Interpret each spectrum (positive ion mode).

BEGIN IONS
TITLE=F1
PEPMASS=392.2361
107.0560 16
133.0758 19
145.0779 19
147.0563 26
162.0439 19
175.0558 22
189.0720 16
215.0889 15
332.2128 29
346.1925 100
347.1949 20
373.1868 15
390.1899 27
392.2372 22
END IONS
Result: Losses from the precursor: C2H6O to 346.1925. Fragments with one fitting formula: 133.0758 C8H9N2+. tR 0.6 min.

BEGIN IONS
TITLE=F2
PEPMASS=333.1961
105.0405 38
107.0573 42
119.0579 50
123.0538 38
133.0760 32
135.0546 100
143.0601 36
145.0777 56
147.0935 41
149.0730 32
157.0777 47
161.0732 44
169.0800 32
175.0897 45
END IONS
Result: Fragments with one fitting formula: 143.0601 C9H7N2+, 133.0760 C8H9N2+. tR 0.4 min.

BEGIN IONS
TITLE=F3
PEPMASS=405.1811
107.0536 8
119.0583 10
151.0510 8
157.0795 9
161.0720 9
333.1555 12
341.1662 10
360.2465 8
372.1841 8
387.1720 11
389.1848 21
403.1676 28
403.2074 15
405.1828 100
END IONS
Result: Best ion formula, uncertain: C24H25N2O4+. A better scan would help confirm this. tR 0.6 min.

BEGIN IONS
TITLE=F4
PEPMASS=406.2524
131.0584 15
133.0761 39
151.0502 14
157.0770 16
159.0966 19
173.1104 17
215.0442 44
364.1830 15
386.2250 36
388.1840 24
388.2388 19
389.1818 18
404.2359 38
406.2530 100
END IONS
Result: Fragments with one fitting formula: 133.0761 C8H9N2+. tR 0.4 min.

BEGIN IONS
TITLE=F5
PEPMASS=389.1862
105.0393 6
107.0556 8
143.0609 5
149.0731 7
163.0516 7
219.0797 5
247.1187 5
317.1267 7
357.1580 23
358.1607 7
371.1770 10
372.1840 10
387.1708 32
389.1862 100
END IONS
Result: Fragments with one fitting formula: 143.0609 C9H7N2+. Tentative formulas, best first: C16H29N4O5S+, score 0.15. tR 0.4 min.

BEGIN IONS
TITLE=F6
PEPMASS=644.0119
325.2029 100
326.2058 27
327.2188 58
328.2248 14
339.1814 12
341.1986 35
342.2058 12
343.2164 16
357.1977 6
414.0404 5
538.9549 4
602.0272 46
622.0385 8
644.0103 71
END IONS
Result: Reads as inorganic or metal-containing ion. A better scan would help confirm this. tR 0.0 min.

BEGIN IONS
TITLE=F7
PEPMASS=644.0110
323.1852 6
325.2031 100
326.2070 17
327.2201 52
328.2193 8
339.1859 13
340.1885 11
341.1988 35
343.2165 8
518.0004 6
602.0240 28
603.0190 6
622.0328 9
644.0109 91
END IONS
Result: Reads as inorganic or metal-containing ion. A better scan would help confirm this. tR 0.1 min.

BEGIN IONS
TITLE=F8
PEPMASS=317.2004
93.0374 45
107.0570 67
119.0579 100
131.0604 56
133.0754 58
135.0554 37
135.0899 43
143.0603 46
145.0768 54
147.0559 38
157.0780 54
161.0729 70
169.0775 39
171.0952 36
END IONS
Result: Fragments with one fitting formula: 143.0603 C9H7N2+, 131.0604 C8H7N2+. tR 0.1 min.

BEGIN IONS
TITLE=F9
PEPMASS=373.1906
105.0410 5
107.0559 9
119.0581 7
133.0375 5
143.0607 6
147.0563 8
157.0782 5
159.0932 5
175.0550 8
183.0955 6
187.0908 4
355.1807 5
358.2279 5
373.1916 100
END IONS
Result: Fragments with one fitting formula: 143.0607 C9H7N2+. tR 0.5 min.

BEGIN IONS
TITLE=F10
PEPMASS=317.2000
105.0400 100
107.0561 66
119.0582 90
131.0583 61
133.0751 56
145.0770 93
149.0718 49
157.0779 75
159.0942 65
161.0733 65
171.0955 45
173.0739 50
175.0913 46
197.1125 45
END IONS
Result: No annotation. tR 0.5 min.

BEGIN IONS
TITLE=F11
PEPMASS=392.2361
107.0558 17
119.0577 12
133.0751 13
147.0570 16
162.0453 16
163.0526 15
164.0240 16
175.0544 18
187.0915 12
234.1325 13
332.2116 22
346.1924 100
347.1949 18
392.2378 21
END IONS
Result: Losses from the precursor: C2H6O to 346.1924. tR 0.6 min.

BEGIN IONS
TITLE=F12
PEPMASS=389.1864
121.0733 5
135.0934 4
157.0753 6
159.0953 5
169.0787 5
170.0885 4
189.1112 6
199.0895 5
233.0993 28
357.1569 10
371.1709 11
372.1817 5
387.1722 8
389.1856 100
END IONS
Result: Unknown. tR 0.4 min.

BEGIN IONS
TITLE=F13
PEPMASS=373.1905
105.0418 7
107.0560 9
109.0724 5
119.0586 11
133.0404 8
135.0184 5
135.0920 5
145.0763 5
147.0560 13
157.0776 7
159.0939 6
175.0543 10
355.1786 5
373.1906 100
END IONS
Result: Losses from the precursor: H2O to 355.1786. Fragments with one fitting formula: 135.0920 C8H11N2+. tR 0.5 min.

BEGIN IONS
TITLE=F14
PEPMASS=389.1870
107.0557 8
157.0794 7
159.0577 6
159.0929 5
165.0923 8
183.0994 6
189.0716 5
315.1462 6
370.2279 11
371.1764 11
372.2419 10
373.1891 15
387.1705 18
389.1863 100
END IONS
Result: Losses from the precursor: H2O to 371.1764. tR 0.4 min.

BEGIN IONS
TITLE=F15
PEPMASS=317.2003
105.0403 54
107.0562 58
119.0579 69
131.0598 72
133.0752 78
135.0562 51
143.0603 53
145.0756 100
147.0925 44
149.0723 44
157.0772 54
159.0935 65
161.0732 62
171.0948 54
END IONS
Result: Fragments with one fitting formula: 143.0603 C9H7N2+, 131.0598 C8H7N2+. tR 0.7 min.

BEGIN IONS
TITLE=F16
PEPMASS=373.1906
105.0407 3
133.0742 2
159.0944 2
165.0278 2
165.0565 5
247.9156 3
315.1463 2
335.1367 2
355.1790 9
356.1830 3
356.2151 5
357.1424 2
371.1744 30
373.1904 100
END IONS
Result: Losses from the precursor: H2O to 355.1790. tR 0.7 min.

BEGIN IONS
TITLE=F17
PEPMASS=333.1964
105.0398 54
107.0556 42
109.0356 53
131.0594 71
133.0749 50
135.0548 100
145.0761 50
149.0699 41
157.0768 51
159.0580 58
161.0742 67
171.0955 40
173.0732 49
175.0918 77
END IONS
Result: Unknown. tR 0.4 min.

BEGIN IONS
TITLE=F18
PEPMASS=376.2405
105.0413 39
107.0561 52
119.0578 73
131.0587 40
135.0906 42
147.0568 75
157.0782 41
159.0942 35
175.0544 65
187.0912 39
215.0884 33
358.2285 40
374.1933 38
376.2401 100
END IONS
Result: Losses from the precursor: H2O to 358.2285. tR 0.5 min.

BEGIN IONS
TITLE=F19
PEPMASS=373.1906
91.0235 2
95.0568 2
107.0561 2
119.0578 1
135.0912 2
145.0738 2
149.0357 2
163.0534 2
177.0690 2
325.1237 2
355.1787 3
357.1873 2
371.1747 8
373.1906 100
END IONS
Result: Losses from the precursor: H2O to 355.1787. Fragments with one fitting formula: 135.0912 C8H11N2+. tR 0.6 min.

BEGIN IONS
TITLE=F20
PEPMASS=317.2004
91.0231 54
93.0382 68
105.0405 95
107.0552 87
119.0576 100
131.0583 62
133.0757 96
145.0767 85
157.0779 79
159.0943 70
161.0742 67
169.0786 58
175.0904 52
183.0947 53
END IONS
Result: Fragments with one fitting formula: 133.0757 C8H9N2+. tR 0.4 min.

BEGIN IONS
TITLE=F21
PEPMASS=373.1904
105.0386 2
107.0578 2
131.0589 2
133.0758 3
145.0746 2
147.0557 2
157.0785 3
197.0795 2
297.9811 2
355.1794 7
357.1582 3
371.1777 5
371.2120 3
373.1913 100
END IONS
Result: Losses from the precursor: H2O to 355.1794. Fragments with one fitting formula: 133.0758 C8H9N2+. tR 0.6 min.

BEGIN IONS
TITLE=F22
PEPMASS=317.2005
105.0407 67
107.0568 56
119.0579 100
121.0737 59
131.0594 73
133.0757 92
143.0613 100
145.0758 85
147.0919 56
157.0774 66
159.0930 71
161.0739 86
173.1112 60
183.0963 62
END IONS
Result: Fragments with one fitting formula: 133.0757 C8H9N2+. tR 0.6 min.

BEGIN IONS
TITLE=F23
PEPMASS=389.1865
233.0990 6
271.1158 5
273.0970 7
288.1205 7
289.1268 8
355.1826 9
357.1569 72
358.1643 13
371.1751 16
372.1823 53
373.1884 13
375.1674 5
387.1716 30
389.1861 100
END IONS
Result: Best ion formula, uncertain: C24H25N2O3+. tR 0.7 min.

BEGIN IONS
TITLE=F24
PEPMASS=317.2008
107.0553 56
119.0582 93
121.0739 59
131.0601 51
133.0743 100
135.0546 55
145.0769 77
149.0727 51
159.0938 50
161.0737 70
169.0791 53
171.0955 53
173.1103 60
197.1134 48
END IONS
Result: Fragments with one fitting formula: 131.0601 C8H7N2+. tR 0.1 min.

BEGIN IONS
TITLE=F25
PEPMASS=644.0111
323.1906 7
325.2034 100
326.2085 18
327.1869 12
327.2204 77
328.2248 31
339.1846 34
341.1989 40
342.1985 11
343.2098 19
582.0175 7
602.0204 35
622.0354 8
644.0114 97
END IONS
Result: Reads as inorganic or metal-containing ion. A better scan would help confirm this. tR 0.1 min.

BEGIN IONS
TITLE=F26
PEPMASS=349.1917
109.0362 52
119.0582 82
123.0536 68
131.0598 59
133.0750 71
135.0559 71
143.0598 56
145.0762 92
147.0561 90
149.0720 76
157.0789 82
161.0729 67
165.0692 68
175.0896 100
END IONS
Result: Best ion formula, uncertain: C22H25N2O2+. This ion alone may not settle the call. Much of the strong signal is not assigned to this ion. tR 0.5 min.

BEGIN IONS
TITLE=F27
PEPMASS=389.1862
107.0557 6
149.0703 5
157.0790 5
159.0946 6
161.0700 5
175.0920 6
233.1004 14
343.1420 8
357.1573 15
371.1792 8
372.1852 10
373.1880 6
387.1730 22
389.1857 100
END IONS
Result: No confident match or formula. tR 0.5 min.

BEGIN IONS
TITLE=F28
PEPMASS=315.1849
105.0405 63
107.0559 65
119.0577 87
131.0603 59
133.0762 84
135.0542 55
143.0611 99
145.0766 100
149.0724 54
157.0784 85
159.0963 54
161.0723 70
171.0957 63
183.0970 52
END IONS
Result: Fragments with one fitting formula: 133.0762 C8H9N2+, 131.0603 C8H7N2+. tR 0.6 min.

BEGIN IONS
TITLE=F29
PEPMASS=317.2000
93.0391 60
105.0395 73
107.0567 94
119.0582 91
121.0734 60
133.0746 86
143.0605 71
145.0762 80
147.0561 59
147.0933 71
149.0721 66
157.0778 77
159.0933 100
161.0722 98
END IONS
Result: Fragments with one fitting formula: 143.0605 C9H7N2+. tR 0.6 min.

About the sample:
Source: Sarcophyton trocheliophorum
Mass spectrometer: maXis
This injection: material: soft coral tissue, dried; extract: dichloromethane-methanol (1:1); method: C18 reverse phase, ESI positive, maXis; latitude and longitude as deposited: 7.31 N, 134.52 E
Project: Sarcophyton coral samples from Palau
Repository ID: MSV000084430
